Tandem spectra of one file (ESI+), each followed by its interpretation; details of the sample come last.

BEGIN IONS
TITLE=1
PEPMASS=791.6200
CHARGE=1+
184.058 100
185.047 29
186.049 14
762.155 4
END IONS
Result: Tentative composition C47H84NO8+. Elutes at 1331 s.

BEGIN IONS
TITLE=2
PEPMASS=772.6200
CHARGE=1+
184.097 100 C9H14NO3+
185.028 10
186.061 2
503.343 3
630.623 2
631.689 9
END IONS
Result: Tentative composition C44H87NO7P+. Elutes at 1313 s.

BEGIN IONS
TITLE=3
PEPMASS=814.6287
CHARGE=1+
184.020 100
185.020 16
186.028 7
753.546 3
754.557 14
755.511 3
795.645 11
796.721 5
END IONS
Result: Tentative composition C46H89NO8P+. A better scan would help confirm this. Elutes at 1333 s.

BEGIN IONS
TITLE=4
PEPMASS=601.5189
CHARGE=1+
93.070 5 C7H9+
95.085 24 C7H11+
97.101 8 C7H13+
107.086 6 C8H11+
109.101 17 C8H13+
111.117 4 C8H15+
121.101 13 C9H13+
123.117 11 C9H15+
135.117 12 C10H15+
137.133 6 C10H17+
149.133 7 C11H17+
163.148 4 C12H19+
245.227 5 C18H29+
263.237 12 C18H31O+
265.253 8 C18H33O+
527.483 8 C36H63O2+ (C3H6O2 lost)
545.493 14 C36H65O3+ (C3H4O lost)
601.519 100 C39H69O4+ (precursor)
END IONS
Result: Likely formula C39H70O5 ([M+H-H2O]+, ion C39H69O4+). Elutes at 1362 s.

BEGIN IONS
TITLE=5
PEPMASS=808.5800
146.982 57 C2H5NaO4P+
184.074 35
465.239 4
603.535 31
625.517 100
749.509 49 C41H75NaO8P+ (C3H9N lost)
808.584 30 C44H84NNaO8P+ (precursor)
END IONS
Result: Tentative composition C44H84NNaO8P+. Elutes at 1280 s.

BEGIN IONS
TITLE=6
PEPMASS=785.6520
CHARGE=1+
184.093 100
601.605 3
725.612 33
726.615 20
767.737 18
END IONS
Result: Tentative composition C45H90N2O6P+. A better scan would help confirm this. Much of the strong signal is not assigned to this ion. Elutes at 1323 s.

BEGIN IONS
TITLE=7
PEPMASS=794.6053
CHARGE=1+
184.043 100
508.503 2
526.308 10
734.563 27 C44H79O6P+•
735.587 28
END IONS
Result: Tentative composition C46H85NO7P+. Elutes at 1302 s.

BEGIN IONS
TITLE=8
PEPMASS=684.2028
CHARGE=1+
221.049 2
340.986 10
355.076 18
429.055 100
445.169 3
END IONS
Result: Reads as siloxane background ion. A better scan would help confirm this. Elutes at 1314 s.

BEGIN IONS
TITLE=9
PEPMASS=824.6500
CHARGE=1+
184.050 100
510.527 3
641.695 5 C46H89+ (C2H2NO7P lost)
763.799 4
764.664 28
765.639 47 C46H88NO5P+•
795.207 2
END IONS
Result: Likely formula C48H90NO7P ([M+H]+, ion C48H91NO7P+). A better scan would help confirm this. Elutes at 1364 s.

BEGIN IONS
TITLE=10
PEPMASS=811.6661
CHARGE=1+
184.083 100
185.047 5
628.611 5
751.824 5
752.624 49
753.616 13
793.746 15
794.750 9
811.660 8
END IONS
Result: Tentative composition C47H92N2O6P+. A better scan would help confirm this. Elutes at 1333 s.

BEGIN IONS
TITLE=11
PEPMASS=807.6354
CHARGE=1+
146.982 10 C2H5NaO4P+
584.578 3
602.588 2
624.569 100
748.563 39 C42H80NNaO6P+ (C3H9N lost)
807.637 4 C45H89N2NaO6P+ (precursor)
END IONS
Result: A weak lead: SM 40:2;O2, C45H89N2O6P, [M+Na]+. Elutes at 1342 s.

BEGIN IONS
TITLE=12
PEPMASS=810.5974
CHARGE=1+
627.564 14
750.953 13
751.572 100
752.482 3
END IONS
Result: The ion is C44H86NNaO8P+. A better scan would help confirm this. Much of the strong signal is not assigned to this ion. Elutes at 1325 s.

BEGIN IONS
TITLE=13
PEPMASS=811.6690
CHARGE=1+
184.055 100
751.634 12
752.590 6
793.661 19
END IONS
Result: Tentative composition C47H92N2O6P+. A better scan would help confirm this. Much of the strong signal is not assigned to this ion. Elutes at 1354 s.

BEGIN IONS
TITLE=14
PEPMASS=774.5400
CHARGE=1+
184.076 26 C12H10NO+
185.049 5
414.280 6 C29H36NO+
481.249 3
633.542 17
651.576 8
731.535 100 C42H77NaO6P+ (HNCO lost)
END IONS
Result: A weak lead: PE O-38:5, C43H78NO7P, [M+Na]+. A better scan would help confirm this. Elutes at 1319 s.

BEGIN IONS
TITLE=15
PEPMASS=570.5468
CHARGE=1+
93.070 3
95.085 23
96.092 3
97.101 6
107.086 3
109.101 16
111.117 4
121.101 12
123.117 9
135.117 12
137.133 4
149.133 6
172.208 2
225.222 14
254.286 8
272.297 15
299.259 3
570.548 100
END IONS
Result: By mass alone: 149.133 C11H17+, 137.133 C10H17+, 135.117 C10H15+, 123.117 C9H15+, 121.101 C9H13+, 111.117 C8H15+, 109.101 C8H13+, 107.086 C8H11+, 97.101 C7H13+, 95.085 C7H11+, 93.070 C7H9+. Elutes at 1366 s.

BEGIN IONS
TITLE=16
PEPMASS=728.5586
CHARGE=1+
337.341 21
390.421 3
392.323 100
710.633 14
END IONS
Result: The ion is C41H79NO7P+. A better scan would help confirm this. Elutes at 1331 s.

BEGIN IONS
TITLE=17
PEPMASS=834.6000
146.982 39 C2H5NaO4P+
184.074 5
491.254 3
629.551 22
651.533 100
775.525 45 C43H77NaO8P+ (C3H9N lost)
834.600 22 C46H86NNaO8P+ (precursor)
END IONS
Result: Tentative composition C46H86NNaO8P+. Elutes at 1297 s.

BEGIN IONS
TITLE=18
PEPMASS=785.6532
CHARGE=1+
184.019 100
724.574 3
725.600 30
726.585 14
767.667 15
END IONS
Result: Tentative composition C45H90N2O6P+. Elutes at 1359 s.

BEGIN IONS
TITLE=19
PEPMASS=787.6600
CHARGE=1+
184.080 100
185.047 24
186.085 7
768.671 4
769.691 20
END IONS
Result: Tentative composition C45H90N2O6P+. The selected precursor is its M+2 isotope peak. Elutes at 1347 s.

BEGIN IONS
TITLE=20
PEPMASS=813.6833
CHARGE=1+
184.039 100 C11H6NO2+
753.607 16
754.564 10
783.450 4
795.808 11
END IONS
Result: Tentative composition C47H94N2O6P+. Likely class: Sphingolipids. Elutes at 1372 s.

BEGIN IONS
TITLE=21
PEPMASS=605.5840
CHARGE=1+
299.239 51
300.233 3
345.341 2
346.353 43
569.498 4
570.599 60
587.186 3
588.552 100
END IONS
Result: Reads as inorganic or metal-containing ion. Elutes at 1366 s.

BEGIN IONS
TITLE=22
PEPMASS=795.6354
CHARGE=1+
146.982 14 C2H5NaO4P+
572.577 3
590.589 2
612.569 100
736.562 34 C41H80NNaO6P+ (C3H9N lost)
795.636 2 C44H89N2NaO6P+ (precursor)
END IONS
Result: Likely formula C44H89N2O6P ([M+Na]+, ion C44H89N2NaO6P+). Likely class: Sphingolipids. Elutes at 1368 s.

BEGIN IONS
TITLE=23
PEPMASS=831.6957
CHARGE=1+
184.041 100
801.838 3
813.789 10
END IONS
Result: Tentative composition C47H96N2O7P+. A better scan would help confirm this. Elutes at 1359 s.

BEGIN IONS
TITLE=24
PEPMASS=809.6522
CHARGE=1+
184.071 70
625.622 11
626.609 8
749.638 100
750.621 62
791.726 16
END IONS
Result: Tentative composition C47H90N2O6P+. Elutes at 1278 s.

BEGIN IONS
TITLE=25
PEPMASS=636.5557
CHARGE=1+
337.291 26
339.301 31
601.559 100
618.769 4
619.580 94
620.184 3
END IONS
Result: Tentative composition C39H74NO5+. A better scan would help confirm this. Much of the strong signal is not assigned to this ion. Elutes at 1352 s.

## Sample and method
Mass spectrometer: LTQ Velos ETD
Preparation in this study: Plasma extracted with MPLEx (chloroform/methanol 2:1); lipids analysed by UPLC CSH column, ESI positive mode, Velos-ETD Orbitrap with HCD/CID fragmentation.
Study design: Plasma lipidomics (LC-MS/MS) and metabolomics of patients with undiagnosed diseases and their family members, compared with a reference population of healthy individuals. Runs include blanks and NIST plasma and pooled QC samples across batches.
Method: LC-MS/MS lipidomics, positive mode
Run type: pooled QC
Study: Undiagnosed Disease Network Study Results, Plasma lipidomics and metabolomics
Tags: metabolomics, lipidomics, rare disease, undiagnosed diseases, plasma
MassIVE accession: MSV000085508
